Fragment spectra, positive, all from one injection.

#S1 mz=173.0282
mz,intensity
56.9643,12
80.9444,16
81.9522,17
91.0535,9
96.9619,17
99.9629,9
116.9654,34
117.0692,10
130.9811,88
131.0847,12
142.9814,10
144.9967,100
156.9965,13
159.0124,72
Reads as inorganic or metal-containing ion. A better scan would help confirm this. Elutes at 11.9 min.

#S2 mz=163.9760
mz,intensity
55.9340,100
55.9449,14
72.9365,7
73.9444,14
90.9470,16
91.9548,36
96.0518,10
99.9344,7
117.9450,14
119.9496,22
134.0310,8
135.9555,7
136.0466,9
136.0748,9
Reads as inorganic or metal-containing ion. Elutes at 11.9 min.

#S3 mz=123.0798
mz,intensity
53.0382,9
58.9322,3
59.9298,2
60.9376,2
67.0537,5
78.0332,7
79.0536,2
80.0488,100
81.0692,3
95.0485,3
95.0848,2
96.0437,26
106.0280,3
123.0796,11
Tentative composition C8H11O+. This ion alone may not settle the call. Some main peaks are unassigned, so the spectrum may be mixed. Elutes at 11.9 min.

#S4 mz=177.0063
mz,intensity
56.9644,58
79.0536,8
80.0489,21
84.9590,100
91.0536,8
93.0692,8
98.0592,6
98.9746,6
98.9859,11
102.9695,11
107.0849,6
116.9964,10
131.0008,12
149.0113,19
Likely calcium adduct ion: CaC4H9O5+. Elutes at 11.9 min.

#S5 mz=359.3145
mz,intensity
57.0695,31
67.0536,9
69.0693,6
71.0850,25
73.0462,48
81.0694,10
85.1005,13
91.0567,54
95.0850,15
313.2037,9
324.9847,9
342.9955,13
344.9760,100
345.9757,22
Composition C21H43O4+; not identified further. Some main peaks are unassigned, so the spectrum may be mixed. Elutes at 11.9 min.

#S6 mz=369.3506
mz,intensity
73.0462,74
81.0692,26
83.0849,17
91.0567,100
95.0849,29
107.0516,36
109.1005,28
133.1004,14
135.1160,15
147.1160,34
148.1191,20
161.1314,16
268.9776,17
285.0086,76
Composition C27H45+; not identified further. A better scan would help confirm this. Some main peaks are unassigned, so the spectrum may be mixed. Elutes at 11.8 min.

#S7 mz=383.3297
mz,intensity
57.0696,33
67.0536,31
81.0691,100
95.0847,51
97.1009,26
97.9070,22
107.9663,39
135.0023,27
Tentative composition C27H43O+. Elutes at 11.9 min.
Structure candidates, most likely first: 3,5-cholestadien-7-one, CC(C)CCCC(C)C1CCC2C3C(=O)C=C4C=CCCC4(C)C3CCC12C as [M+H]+ (0.43); CC(C)CCCC(C)C1CCC2C3C(O)C4OC45CC(O)CCC5(C)C3CCC12C as [M+H-2H2O]+ (0.04); other (0.53)
Annotated peaks: 97.1009 C7H13+; 95.0847 C7H11+; 81.0691 C6H9+; 67.0536 C5H7+; 57.0696 C4H9+

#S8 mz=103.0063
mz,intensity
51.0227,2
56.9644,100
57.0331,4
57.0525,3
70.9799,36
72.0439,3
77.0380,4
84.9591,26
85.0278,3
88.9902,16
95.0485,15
Reads as inorganic or metal-containing ion. Elutes at 11.8 min.

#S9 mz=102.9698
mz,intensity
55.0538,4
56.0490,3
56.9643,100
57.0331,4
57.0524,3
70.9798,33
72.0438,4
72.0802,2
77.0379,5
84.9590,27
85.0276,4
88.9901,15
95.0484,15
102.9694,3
Likely calcium adduct ion: CaCH3O3+. Elutes at 11.9 min.

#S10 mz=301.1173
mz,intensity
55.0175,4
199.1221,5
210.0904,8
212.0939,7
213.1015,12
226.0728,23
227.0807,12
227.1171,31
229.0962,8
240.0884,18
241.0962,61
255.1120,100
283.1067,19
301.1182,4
Ion C16H17N2O4+, likely [M+H]+ of C16H16N2O4; structure open. Elutes at 11.9 min.
Annotated peaks: 301.1182 precursor; 283.1067 C16H15N2O3+ (H2O lost); 255.1120 C15H15N2O2+ (CH2O2 lost); 241.0962 C14H13N2O2+ (C2H4O2 lost); 240.0884 C14H12N2O2+•; 229.0962 C13H13N2O2+ (C3H4O2 lost); 227.1171 C14H15N2O+ (C2H2O3 lost); 227.0807 C13H11N2O2+ (C3H6O2 lost); 226.0728 C13H10N2O2+•; 213.1015 C13H13N2O+ (C3H4O3 lost); 210.0904 C14H12NO+ (C2H5NO3 lost); 199.1221 C13H15N2+; 55.0175 C3H3O+

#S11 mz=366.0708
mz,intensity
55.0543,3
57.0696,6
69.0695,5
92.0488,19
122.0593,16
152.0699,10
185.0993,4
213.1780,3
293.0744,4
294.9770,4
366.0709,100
Composition C16H14F2N3O3S+; not identified further. Likely class: Benzimidazoles. Elutes at 11.9 min.
Structure candidates for C16H15F2N3O4S [M+H-H2O]+, most likely first: Pantoprazole, COc1ccnc(CS(=O)c2nc3cc(OC(F)F)ccc3[nH]2)c1OC (0.30); other (0.70)
Annotated peaks: 366.0709 precursor; 293.0744 C14H14FN2O2S+ (C2FNO lost); 122.0593 C7H8NO+; 92.0488 C6H6N+; 69.0695 C5H9+; 57.0696 C4H9+; 55.0543 C4H7+

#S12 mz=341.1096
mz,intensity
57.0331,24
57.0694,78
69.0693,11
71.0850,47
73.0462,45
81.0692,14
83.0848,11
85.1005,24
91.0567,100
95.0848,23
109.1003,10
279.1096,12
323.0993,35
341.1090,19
Ion C16H18N2NaO5+, likely [M+Na]+ of C16H18N2O5; structure open. This ion alone may not settle the call. Elutes at 11.9 min.
Annotated peaks: 341.1090 precursor; 109.1003 C8H13+; 95.0848 C7H11+; 85.1005 C6H13+; 83.0848 C6H11+; 81.0692 C6H9+; 71.0850 C5H11+; 69.0693 C5H9+; 57.0694 C4H9+; 57.0331 C3H5O+

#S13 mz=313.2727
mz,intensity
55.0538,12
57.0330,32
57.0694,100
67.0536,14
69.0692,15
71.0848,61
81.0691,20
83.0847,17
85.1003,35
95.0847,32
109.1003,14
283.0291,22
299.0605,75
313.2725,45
A weak lead: MG 16:0, C19H38O4, [M+H-H2O]+. Elutes at 11.9 min.
Annotated peaks: 313.2725 precursor; 109.1003 C8H13+; 95.0847 C7H11+; 85.1003 C6H13+; 83.0847 C6H11+; 81.0691 C6H9+; 71.0848 C5H11+; 69.0692 C5H9+; 67.0536 C5H7+; 57.0694 C4H9+; 57.0330 C3H5O+; 55.0538 C4H7+

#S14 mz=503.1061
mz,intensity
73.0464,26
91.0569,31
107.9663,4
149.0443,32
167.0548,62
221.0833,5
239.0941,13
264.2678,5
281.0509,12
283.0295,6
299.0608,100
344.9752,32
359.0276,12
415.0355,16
By mass alone: 167.0548 C6H7N4O2+, 149.0443 C6H5N4O+. No formula scored well. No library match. Elutes at 11.8 min.

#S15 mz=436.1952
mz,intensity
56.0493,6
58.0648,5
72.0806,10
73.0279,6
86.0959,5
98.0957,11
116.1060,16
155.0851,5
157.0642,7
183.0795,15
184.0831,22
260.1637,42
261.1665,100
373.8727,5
Composition C22H30NO8+; not identified further. Elutes at 11.9 min.

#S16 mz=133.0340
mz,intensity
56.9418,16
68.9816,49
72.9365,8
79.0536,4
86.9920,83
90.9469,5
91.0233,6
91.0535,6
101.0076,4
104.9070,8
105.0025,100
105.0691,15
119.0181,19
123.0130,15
Likely magnesium adduct ion: MgC3H9O4+. Elutes at 11.9 min.

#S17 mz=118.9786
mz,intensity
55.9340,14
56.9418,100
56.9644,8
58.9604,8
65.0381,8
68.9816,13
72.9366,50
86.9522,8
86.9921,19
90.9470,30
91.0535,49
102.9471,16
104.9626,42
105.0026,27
Likely iron adduct ion: FeC2H7O2+. Elutes at 11.8 min.

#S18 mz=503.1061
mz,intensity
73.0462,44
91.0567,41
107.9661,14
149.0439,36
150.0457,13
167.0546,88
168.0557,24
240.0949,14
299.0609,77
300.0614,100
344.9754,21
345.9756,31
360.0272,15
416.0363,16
Reads as siloxane background ion. Elutes at 11.8 min.

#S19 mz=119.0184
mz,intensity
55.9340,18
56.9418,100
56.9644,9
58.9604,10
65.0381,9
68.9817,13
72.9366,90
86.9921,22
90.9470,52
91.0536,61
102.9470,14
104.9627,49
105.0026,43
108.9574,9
Reads as inorganic or metal-containing ion. Elutes at 11.8 min.

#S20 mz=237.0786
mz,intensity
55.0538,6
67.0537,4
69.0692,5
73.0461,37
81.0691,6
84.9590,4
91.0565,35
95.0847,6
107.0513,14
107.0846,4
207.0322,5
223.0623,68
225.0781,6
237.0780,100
Reads as siloxane background ion. Elutes at 11.9 min.

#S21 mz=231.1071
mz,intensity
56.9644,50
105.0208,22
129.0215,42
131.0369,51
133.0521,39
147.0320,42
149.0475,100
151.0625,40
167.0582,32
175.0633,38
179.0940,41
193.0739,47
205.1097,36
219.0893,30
No formula scored well. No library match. Elutes at 11.9 min.

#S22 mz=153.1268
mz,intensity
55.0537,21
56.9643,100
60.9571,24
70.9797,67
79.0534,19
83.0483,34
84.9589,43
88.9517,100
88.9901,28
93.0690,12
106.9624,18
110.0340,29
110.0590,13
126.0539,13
Ion C10H17O+, likely [M+H]+ of C10H16O; structure open. Some main peaks are unassigned, so the spectrum may be mixed. Elutes at 11.8 min.

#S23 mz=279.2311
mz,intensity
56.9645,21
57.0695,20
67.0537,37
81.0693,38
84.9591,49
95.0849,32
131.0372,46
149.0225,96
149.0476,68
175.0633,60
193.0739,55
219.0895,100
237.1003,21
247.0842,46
Tentative composition C18H31O2+. A better scan would help confirm this. Some main peaks are unassigned, so the spectrum may be mixed. Elutes at 11.9 min.

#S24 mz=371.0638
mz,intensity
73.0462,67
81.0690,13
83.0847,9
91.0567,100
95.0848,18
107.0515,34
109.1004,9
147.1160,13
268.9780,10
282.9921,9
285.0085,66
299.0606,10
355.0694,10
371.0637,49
Reads as siloxane background ion. Elutes at 11.9 min.

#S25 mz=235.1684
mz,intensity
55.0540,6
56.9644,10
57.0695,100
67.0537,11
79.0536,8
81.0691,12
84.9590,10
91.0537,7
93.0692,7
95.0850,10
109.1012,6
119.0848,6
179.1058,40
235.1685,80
[M+H]+ of C15H22O2; a weak lead is 3,5-Ditert-butyl-4-hydroxybenzaldehyde, CC(C)(C)c1cc(C=O)cc(C(C)(C)C)c1O or something close to it. Elutes at 11.8 min.
Structure candidates for C15H22O2 [M+H]+, most likely first: 3,5-Ditert-butyl-4-hydroxybenzaldehyde, CC(C)(C)c1cc(C=O)cc(C(C)(C)C)c1O (0.36); 3,5-Di-tert-butylsalicylaldehyde, CC(C)(C)c1cc(C=O)c(O)c(C(C)(C)C)c1 (0.12); other (0.52)
Annotated peaks: 235.1685 precursor; 179.1058 C11H15O2+ (C4H8 lost); 119.0848 C9H11+; 109.1012 C8H13+; 95.0850 C7H11+; 93.0692 C7H9+; 91.0537 C7H7+; 81.0691 C6H9+; 79.0536 C6H7+; 67.0537 C5H7+; 57.0695 C4H9+; 55.0540 C4H7+

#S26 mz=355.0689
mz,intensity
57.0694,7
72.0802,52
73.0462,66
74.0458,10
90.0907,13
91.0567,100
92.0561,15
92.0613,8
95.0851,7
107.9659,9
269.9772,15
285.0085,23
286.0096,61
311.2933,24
Reads as metal adduct ion. A better scan would help confirm this. Elutes at 11.9 min.

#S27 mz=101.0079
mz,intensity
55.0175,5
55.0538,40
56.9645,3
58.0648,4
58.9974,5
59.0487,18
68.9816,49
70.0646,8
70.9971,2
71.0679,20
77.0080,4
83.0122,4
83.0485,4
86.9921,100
Likely magnesium adduct ion: MgC2H5O3+. Elutes at 11.8 min.

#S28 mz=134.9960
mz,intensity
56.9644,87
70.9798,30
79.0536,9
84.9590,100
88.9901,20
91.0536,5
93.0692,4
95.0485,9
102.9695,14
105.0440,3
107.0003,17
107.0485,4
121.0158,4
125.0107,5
Likely calcium adduct ion: CaC2H7O4+. Elutes at 11.8 min.

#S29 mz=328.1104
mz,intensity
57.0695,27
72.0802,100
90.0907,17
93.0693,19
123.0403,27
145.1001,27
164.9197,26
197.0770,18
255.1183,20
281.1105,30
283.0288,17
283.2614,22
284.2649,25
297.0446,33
By mass alone: 145.1001 C11H13+, 93.0693 C7H9+, 90.0907 C4H12NO+, 72.0802 C4H10N+, 57.0695 C4H9+. No formula scored well. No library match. Elutes at 11.8 min.

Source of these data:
Species: Homo sapiens
Acquired on: Orbitrap Fusion Lumos
Preparation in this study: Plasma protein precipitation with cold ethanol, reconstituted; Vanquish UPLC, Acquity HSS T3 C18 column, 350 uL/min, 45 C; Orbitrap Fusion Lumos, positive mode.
Run details: method: C18 HSS T3, positive mode; group: suite 1 material C; extract: cold ethanol protein precipitation; material: plasma (NIST RM 8231 suite)
Project: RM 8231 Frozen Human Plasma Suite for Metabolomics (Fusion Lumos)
